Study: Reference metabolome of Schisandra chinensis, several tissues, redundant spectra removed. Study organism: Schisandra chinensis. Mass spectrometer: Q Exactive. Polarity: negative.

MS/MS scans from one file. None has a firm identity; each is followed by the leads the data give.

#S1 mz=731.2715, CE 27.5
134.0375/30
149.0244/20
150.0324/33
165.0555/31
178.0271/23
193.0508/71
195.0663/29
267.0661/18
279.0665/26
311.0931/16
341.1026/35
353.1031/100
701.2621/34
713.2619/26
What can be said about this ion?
Tentative composition C40H43O13-. (p = 0.68).
Peak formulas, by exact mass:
134.0375 C8H6O2-•
149.0244 C8H5O3-
150.0324 C8H6O3-•
165.0555 C9H9O3-
178.0271 C9H6O4-•
193.0508 C10H9O4-
195.0663 C10H11O4-
267.0661 C16H11O4-
279.0665 C17H11O4-
311.0931 C18H15O5-
341.1026 C19H17O6-
353.1031 C20H17O6-
701.2621 C39H41O12- (loss of CH2O)
713.2619 C40H41O12- (loss of H2O)

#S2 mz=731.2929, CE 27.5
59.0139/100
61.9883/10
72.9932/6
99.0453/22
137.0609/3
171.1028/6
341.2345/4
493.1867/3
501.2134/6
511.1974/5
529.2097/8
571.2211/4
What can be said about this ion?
By mass alone: 171.1028 C9H15O3-, 99.0453 C5H7O2-, 72.9932 C2HO3-, 59.0139 C2H3O2-. Ranked ion formulas (unconfirmed): C38H43N4O11- 0.08.

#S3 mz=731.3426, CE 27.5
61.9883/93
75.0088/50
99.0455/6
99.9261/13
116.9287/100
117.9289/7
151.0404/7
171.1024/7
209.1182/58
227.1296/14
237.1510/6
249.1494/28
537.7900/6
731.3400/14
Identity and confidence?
By mass alone: 99.0455 C5H7O2-, 75.0088 C2H3O3-.
